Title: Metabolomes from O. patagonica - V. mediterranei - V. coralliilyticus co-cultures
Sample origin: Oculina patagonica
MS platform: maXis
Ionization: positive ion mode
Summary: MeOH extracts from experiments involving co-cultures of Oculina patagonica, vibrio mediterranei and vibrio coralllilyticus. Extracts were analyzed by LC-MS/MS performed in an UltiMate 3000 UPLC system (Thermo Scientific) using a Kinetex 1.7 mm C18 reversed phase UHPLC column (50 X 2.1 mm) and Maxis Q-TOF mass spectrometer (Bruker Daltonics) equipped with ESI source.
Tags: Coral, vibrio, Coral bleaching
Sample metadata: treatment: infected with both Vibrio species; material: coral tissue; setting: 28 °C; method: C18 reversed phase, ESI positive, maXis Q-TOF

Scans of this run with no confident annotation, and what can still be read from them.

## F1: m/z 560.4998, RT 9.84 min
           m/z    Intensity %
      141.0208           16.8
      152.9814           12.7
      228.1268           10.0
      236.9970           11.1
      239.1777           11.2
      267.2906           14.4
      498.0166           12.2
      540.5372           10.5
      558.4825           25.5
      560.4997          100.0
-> Ion formula C34H67NNaO3+; adduct and structure open. This ion alone may not settle the call.

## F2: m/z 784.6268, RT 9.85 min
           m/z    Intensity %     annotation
      119.0864           13.4       C9H11+
      207.2038           13.0
      259.2473           16.0
      265.2695           16.5
      276.2683          100.0     C19H34N+
      277.2729           23.0
      294.2759           18.6
      310.3039           15.5
      328.3201           40.2   C20H42NO2+
      586.5546           23.5   C39H72NO2+
-> A weak lead: HexCer 39:2;O3, C45H85NO9, [M+H]+. (p = 0.58)

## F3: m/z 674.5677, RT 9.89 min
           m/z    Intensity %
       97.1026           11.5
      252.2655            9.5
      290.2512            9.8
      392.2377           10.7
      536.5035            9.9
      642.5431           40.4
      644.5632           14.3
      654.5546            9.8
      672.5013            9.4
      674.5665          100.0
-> Neutral losses: CH4O to 642.5431. By mass alone: 97.1026 C7H13+.

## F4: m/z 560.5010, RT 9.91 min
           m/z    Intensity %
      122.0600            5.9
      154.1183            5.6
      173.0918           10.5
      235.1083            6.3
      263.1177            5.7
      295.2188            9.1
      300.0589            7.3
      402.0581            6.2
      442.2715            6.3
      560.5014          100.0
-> Ion formula C34H67NNaO3+; adduct and structure open. This ion alone may not settle the call.

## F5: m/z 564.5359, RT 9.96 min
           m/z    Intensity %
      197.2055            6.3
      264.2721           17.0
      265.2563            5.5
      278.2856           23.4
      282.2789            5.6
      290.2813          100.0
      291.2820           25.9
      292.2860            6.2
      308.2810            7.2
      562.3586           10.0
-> Tentative composition C36H70NO3+. Some main peaks are unassigned, so the spectrum may be mixed.

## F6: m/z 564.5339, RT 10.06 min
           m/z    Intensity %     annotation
       96.0810            2.3
      256.2620            3.3
      278.2820            3.8
      279.2915            3.1
      290.2843          100.0     C20H36N+
      291.2895           21.0
      292.2894            3.7
      308.2955           20.0    C20H38NO+
      309.3008            5.1
      310.3085            2.0
-> Probably Cer 36:2;O2, C36H69NO3, as [M+H]+. (p = 0.76)

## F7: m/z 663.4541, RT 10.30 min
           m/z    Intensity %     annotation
      383.1444           12.4
      439.2055           31.6   C26H32O4P+
      495.2653          100.0   C30H40O4P+
      496.2641           29.0
      551.3254           60.7   C34H48O4P+
      552.3287           28.7
      553.3243            7.0
      607.3848           34.1
      608.3900           18.4
      651.7513            6.5
-> Likely Tris(2,4-di-tert-butylphenyl)phosphate, CC(C)(C)c1ccc(OP(=O)(Oc2ccc(C(C)(C)C)cc2C(C)(C)C)Oc2ccc(C(C)(C)C)cc2C(C)(C)C)c(C(C)(C)C)c1 (C42H63O4P, [M+H]+). (p = 0.80).
Structure candidates for C42H63O4P [M+H]+, most likely first: Tris(2,4-di-tert-butylphenyl)phosphate, CC(C)(C)c1ccc(OP(=O)(Oc2ccc(C(C)(C)C)cc2C(C)(C)C)Oc2ccc(C(C)(C)C)cc2C(C)(C)C)c(C(C)(C)C)c1: 0.80; not listed: 0.20

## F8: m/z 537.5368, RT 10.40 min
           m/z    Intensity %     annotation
      281.2875            7.5
      282.2799          100.0    C18H36NO+
      283.2884           15.8
      284.2943            6.0
      299.3043            7.8   C18H39N2O+
      300.3123            9.7
      318.7964            6.0
      408.7960           12.5
      409.7844            4.2
      453.7835            8.9
-> [M+H]+ of C34H68N2O2; a weak lead is N-[2-(hexadecanoylamino)ethyl]hexadecanamide, CCCCCCCCCCCCCCCC(=O)NCCNC(=O)CCCCCCCCCCCCCCC or something close to it. Class: Fatty Acyls. This scan alone may not settle the call. (p = 0.59).
Structure candidates for C34H68N2O2 [M+H]+, most likely first: N-[2-(hexadecanoylamino)ethyl]hexadecanamide, CCCCCCCCCCCCCCCC(=O)NCCNC(=O)CCCCCCCCCCCCCCC: 0.59; not listed: 0.41

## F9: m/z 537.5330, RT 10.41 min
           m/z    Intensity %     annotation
      281.1468            2.7
      281.2946           17.6    C18H37N2+
      282.2791          100.0    C18H36NO+
      283.2819           13.5
      299.3040           15.6   C18H39N2O+
      318.7863            4.8
      336.7822            3.4
      363.7881            2.8
      381.7910            3.0
      408.7838            2.4
-> [M+H]+ of C34H68N2O2; a weak lead is N-[2-(hexadecanoylamino)ethyl]hexadecanamide, CCCCCCCCCCCCCCCC(=O)NCCNC(=O)CCCCCCCCCCCCCCC or something close to it. Class: Fatty Acyls. This scan alone may not settle the call. (p = 0.59).
Structure candidates for C34H68N2O2 [M+H]+, most likely first: N-[2-(hexadecanoylamino)ethyl]hexadecanamide, CCCCCCCCCCCCCCCC(=O)NCCNC(=O)CCCCCCCCCCCCCCC: 0.59; not listed: 0.41

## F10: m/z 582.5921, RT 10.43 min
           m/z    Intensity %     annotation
      254.2518            7.3
      281.2970           27.4    C18H37N2+
      282.2786          100.0    C18H36NO+
      283.2766           13.9   C17H35N2O+
      299.3065           18.3   C18H39N2O+
      300.2658            7.0  C16H34N3O2+
      300.3209           11.1
      304.9910            9.7
      323.0329            8.4
      538.5513            7.7
-> [M+NH4]+ of C36H72N2O2; a weak lead is N-[2-(hexadecanoylamino)ethyl]octadecanamide, CCCCCCCCCCCCCCCCCC(=O)NCCNC(=O)CCCCCCCCCCCCCCC or something close to it. This scan alone may not settle the call. (p = 0.52).
Structure candidates for C36H72N2O2 [M+NH4]+, most likely first: N-[2-(hexadecanoylamino)ethyl]octadecanamide, CCCCCCCCCCCCCCCCCC(=O)NCCNC(=O)CCCCCCCCCCCCCCC: 0.52; not listed: 0.48

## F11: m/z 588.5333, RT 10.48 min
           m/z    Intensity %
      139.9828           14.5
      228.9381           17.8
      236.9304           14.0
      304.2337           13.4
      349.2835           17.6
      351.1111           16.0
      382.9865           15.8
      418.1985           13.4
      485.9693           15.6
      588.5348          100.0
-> Tentative composition C36H71NNaO3+. This ion alone may not settle the call.

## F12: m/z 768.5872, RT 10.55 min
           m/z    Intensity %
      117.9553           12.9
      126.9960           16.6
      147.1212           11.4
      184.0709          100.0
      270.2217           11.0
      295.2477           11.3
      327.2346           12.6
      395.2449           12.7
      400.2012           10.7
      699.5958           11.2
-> Tentative composition C44H83NO7P+.

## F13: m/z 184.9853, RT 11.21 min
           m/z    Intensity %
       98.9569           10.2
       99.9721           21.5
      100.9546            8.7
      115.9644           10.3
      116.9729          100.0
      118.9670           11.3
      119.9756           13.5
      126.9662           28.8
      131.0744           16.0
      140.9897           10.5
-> Reads as inorganic or metal-containing ion. (p = 0.80)

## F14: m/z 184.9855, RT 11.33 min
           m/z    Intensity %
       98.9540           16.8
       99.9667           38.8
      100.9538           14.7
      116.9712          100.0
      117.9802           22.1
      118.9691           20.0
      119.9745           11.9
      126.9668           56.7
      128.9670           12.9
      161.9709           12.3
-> Reads as inorganic or metal-containing ion. (p = 0.80)

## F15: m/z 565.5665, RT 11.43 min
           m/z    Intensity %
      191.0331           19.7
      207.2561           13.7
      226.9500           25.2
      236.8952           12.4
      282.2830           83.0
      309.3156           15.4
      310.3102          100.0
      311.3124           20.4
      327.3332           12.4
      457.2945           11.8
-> Tentative composition C36H73N2O2+. Some main peaks are unassigned, so the spectrum may be mixed.

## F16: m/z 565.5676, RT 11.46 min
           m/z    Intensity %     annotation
      226.9565           18.4
      281.2893           18.6
      282.2801          100.0    C18H36NO+
      283.2559           12.6
      299.3035           17.6   C18H39N2O+
      309.3265           21.7    C20H41N2+
      310.3112           64.7    C20H40NO+
      311.3161           19.5
      312.3171           13.6
      327.3385           18.9   C20H43N2O+
-> Tentative composition C36H73N2O2+. (p = 0.58).
Structure candidates for C36H72N2O2 [M+H]+, most likely first: N-[2-(hexadecanoylamino)ethyl]octadecanamide, CCCCCCCCCCCCCCCCCC(=O)NCCNC(=O)CCCCCCCCCCCCCCC: 0.20; N-[4-(hexadecanoylamino)butyl]hexadecanamide, CCCCCCCCCCCCCCCC(=O)NCCCCNC(=O)CCCCCCCCCCCCCCC: 0.08; not listed: 0.72

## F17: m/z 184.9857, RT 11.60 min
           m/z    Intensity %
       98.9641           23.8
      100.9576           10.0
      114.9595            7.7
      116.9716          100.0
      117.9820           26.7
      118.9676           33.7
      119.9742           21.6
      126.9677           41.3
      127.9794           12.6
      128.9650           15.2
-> Reads as inorganic or metal-containing ion. (p = 0.80)

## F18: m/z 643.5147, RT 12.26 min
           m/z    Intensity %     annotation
      262.2545          100.0     C18H32N+
      263.2599           21.5
      362.2343           12.9
      371.1829           11.8
      500.4118           12.0
      500.4876           90.3
      501.4938           48.8
      518.5020           63.9
      519.4972           13.0
      581.3758           12.6
-> Tentative composition C36H72N2O5P+. (p = 0.52).
Structure candidates for C36H71N2O5P [M+H]+, most likely first: CCCCCCCCCC=CCCC=CC(O)C(COP(=O)(O)CCN)NC(=O)CCCCCCCCCCCCCCC: 0.15; not listed: 0.85

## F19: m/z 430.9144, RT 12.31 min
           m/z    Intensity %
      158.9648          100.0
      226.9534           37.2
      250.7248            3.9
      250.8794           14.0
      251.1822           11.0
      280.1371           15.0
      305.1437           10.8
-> Reads as inorganic or metal-containing ion. This scan alone may not settle the call. (p = 0.78)

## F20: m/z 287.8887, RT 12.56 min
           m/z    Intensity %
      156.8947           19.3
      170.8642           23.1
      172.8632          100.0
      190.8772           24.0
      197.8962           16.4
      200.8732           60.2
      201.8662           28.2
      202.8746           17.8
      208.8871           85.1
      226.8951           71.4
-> Tentative composition C4H5Cl2KNO5S+. This scan alone may not settle the call.

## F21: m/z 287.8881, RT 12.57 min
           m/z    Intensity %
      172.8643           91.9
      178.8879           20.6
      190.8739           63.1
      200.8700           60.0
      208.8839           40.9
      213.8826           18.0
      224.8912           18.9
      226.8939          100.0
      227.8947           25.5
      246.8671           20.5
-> Tentative composition C4H5Cl2KNO5S+. This scan alone may not settle the call.

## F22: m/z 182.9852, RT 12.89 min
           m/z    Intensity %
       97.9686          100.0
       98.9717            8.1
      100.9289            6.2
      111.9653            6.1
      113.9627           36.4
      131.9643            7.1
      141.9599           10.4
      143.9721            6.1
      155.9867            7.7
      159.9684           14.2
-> Reads as inorganic or metal-containing ion. (p = 0.80)
